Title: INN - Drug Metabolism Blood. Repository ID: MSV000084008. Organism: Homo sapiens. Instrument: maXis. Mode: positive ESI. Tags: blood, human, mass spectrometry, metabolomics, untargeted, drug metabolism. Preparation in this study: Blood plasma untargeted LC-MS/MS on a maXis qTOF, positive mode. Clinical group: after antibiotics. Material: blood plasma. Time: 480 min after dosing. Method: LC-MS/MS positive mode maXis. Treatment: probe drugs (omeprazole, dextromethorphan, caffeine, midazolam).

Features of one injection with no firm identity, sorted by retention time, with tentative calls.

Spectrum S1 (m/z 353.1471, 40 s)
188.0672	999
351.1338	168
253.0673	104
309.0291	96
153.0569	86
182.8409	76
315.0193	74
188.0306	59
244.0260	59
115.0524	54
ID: Best ion formula, uncertain: C18H22N2NaO4+. A better scan would help confirm this. (p = 0.80).
Peak formulas, by exact mass: 188.0306: C8H7NNaO3+; 188.0672: C9H11NNaO2+

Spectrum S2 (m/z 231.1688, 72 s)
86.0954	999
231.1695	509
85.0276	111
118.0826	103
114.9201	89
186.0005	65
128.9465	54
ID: Ion C11H23N2O3+, likely [M+H]+ of C11H22N2O3; structure open. Likely class: Carboxylic acids and derivatives. (p = 0.84).
Peak formulas, by exact mass: 85.0276: C4H5O2+; 86.0954: C5H12N+; 231.1695: C11H23N2O3+ precursor

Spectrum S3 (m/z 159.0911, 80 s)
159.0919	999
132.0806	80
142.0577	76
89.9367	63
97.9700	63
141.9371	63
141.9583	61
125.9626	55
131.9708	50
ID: The ion is C10H11N2+. A better scan would help confirm this.

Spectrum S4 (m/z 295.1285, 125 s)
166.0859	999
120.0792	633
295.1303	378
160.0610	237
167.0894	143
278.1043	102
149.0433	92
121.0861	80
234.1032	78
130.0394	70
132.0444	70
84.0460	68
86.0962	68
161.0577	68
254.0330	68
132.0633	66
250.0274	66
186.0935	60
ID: [M+H]+ of C14H18N2O5; best candidate, uncertain: Glutamylphenylalanine, NC(CCC(=O)NC(Cc1ccccc1)C(=O)O)C(=O)O.

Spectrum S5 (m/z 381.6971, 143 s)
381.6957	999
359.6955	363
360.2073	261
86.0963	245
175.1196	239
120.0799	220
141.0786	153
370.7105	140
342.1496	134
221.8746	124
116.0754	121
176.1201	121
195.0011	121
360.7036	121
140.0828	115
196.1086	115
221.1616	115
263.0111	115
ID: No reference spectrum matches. Formula: undetermined. By mass alone: 120.0799 C8H10N+, 86.0963 C5H12N+.

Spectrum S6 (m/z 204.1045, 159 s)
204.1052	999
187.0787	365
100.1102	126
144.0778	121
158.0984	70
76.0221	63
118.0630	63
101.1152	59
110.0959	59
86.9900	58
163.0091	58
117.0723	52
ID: Best ion formula, uncertain: C9H18NO2S+. A better scan would help confirm this. (p = 0.90).
Peak formulas, by exact mass: 76.0221: C2H6NS+; 86.9900: C3H3OS+; 110.0959: C7H12N+; 117.0723: C6H13S+; 158.0984: C8H16NS+; 187.0787: C9H15O2S+; 204.1052: C9H18NO2S+ precursor

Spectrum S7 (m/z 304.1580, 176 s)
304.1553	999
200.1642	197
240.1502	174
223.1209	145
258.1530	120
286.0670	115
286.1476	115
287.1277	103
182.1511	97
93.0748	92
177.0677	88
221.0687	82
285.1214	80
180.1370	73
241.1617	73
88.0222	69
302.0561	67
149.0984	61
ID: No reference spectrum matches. Formula: undetermined. Mass differences fit H2O to 286.1476.

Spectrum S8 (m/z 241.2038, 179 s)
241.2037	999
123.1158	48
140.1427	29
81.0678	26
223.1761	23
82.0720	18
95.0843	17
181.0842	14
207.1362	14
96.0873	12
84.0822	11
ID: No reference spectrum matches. Formula: undetermined.

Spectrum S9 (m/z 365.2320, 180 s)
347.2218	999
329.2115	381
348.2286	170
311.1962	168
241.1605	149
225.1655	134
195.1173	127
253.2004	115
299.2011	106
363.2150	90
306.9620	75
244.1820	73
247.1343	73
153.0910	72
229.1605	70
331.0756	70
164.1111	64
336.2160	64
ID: [M+H]+ of C21H32O5; best candidate, uncertain: Tetrahydrocortisone, CC12CCC(O)CC1CCC1C2C(=O)CC2(C)C1CCC2(O)C(=O)CO. (p = 0.56).
Structure candidates for C21H32O5 [M+H]+, most likely first: Tetrahydrocortisone, CC12CCC(O)CC1CCC1C2C(=O)CC2(C)C1CCC2(O)C(=O)CO: 0.56; 18-Hydroxy-11-dehydrotetrahydrocorticosterone, CC12CCC(O)CC1CCC1C2C(=O)CC2(CO)C(C(=O)CO)CCC12: 0.03; something else: 0.41
Peak formulas, by exact mass: 153.0910: C9H13O2+; 329.2115: C21H29O3+; 347.2218: C21H31O4+; 348.2286: C21H32O4+•

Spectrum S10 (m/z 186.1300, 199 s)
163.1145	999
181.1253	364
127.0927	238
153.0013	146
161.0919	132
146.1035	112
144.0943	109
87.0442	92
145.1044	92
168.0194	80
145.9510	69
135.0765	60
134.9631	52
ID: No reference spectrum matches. Formula: undetermined.

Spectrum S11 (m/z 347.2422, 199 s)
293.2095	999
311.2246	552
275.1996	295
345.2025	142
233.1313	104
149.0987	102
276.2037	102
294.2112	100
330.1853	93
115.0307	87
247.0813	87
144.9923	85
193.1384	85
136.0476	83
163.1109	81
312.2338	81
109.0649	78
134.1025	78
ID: Ion C18H35O6+, likely [M+H]+ of C18H34O6; structure open. (p = 0.82).
Structure candidates for C18H34O6 [M+H]+, most likely first: Phloionic acid, O=C(O)CCCCCCCC(O)C(O)CCCCCCCC(=O)O: 0.39; CCCCCC(O)C(O)C1OC1C(O)CCCCCCCC(=O)O: 0.04; 13-(2,3-dihydroxycyclopentyl)-6,7-dihydroxytridecanoic acid, O=C(O)CCCCC(O)C(O)CCCCCCC1CCC(O)C1O: 0.03; something else: 0.54
Peak formulas, by exact mass: 109.0649: C7H9O+; 163.1109: C11H15O+; 275.1996: C18H27O2+; 293.2095: C18H29O3+

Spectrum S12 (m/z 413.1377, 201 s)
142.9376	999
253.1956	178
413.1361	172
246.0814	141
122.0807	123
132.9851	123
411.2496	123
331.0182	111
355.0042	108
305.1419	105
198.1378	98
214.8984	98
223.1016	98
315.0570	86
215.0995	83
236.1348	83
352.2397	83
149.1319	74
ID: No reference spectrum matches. Formula: undetermined. By mass alone: 149.1319 C11H17+, 122.0807 C4H12NO3+.

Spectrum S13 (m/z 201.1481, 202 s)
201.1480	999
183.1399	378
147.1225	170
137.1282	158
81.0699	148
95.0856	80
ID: Best ion formula, uncertain: C11H21O3+.

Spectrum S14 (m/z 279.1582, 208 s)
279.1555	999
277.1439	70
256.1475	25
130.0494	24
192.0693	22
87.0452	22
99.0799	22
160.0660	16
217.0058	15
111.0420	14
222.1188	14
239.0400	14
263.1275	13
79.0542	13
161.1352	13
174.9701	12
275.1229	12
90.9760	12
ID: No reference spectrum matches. Formula: undetermined. By mass alone: 99.0799 C6H11O+, 79.0542 C6H7+.

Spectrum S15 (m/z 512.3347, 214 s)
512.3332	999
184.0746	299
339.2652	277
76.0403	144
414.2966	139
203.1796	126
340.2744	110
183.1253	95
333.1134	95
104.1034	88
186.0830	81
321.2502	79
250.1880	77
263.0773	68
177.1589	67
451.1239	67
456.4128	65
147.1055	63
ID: Best ion formula, uncertain: C24H51NO8P+.
